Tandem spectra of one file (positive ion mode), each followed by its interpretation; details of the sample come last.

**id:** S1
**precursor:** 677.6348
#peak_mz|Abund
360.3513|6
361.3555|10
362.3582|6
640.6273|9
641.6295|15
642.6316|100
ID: Likely inorganic or metal-containing ion. Confidence 0.80. RT 9.3 min.

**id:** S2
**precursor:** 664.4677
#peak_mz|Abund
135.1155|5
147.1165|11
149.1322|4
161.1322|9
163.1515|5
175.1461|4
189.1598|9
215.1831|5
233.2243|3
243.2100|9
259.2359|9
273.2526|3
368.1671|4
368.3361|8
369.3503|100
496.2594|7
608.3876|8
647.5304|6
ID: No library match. No confident formula. By mass alone: 161.1322 C12H17+, 147.1165 C11H15+. RT 10.8 min.

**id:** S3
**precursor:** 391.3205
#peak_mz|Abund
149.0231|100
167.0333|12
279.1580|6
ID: Ion C25H43O3+, likely [M+H]+ of C25H42O3; structure open. RT 12.2 min.

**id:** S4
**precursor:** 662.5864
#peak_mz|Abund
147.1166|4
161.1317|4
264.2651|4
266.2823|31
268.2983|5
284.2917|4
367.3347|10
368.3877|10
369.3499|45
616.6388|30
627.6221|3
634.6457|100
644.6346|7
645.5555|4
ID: Ion formula probably C45H76NO2+. Some main peaks are unassigned, so the spectrum may be mixed. RT 9.0 min.

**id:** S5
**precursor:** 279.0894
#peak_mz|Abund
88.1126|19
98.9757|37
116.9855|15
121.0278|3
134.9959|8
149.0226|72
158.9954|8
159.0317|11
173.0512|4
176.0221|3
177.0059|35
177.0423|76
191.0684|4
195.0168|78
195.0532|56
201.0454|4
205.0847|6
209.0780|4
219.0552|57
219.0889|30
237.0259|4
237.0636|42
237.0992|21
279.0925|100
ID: Probably not a sample metabolite as such: calcium adduct ion, CaC10H23O4S+. Confidence 0.68. RT 17.7 min.

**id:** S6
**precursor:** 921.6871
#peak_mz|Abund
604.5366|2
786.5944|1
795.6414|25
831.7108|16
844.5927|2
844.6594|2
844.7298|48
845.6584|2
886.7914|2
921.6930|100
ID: Ion formula probably C59H94NaO6+. Another ion of the same compound would help confirm this. RT 9.7 min.

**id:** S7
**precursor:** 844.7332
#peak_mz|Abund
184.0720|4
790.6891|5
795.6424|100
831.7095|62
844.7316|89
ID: Ion formula probably C53H98NO6+. Some main peaks are unassigned, so the spectrum may be mixed. RT 9.7 min.

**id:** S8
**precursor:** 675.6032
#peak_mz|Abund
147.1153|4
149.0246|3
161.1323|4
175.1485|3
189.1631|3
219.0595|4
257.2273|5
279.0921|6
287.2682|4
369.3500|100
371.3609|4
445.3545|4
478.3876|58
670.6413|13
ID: Probably CE 20:3, C47H78O2, as [M+H]+. Confidence 0.74. RT 11.4 min.
Peak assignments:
m/z 161.1323 C12H17+
m/z 257.2273 C19H29+
m/z 369.3500 C27H45+

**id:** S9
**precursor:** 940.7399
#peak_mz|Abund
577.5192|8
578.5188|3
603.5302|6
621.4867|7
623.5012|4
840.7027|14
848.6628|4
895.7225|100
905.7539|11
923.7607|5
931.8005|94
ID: Ion formula probably C61H98NO6+. RT 9.7 min.
Peak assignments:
m/z 577.5192 C37H69O4+
m/z 603.5302 C39H71O4+
m/z 621.4867 C41H65O4+
m/z 895.7225 C60H95O5+

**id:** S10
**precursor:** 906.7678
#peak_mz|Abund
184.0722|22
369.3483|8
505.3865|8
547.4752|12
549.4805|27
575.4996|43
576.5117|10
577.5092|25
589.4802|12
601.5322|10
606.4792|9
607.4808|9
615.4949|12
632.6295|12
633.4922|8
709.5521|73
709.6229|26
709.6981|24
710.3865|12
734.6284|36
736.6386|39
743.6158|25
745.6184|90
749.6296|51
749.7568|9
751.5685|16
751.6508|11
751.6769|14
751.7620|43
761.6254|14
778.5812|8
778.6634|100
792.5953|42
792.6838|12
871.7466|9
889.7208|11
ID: Ion formula probably C55H104NO8+. A better scan would help confirm this. Confidence 0.79. RT 9.0 min.
Peak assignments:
m/z 184.0722 C9H12O4+•
m/z 505.3865 C31H53O5+
m/z 547.4752 C35H63O4+
m/z 575.4996 C37H67O4+
m/z 577.5092 C36H67NO4+•
m/z 589.4802 C37H65O5+
m/z 632.6295 C42H82NO2+
m/z 709.5521 C41H75NO8+•
m/z 734.6284 C45H84NO6+
m/z 745.6184 C46H83NO6+•
m/z 749.6296 C46H85O7+
m/z 749.7568 C53H97O+
m/z 751.6769 C47H91O6+
m/z 761.6254 C47H85O7+
m/z 778.6634 C48H90O7+•
m/z 792.6838 C52H90NO4+

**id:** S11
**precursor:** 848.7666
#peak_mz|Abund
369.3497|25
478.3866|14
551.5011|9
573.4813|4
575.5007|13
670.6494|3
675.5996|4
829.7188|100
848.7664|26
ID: The ion is C53H102NO6+. Some main peaks are unassigned, so the spectrum may be mixed. RT 11.4 min.

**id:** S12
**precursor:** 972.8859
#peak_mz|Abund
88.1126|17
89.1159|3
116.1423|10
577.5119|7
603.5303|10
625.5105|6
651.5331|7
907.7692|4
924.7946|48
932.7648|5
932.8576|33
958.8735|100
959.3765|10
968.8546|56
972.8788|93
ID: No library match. No confident formula. By mass alone: 116.1423 C7H18N+, 88.1126 C5H14N+. RT 10.5 min.

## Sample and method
Source: Homo sapiens
Sample metadata: material: plasma
Project: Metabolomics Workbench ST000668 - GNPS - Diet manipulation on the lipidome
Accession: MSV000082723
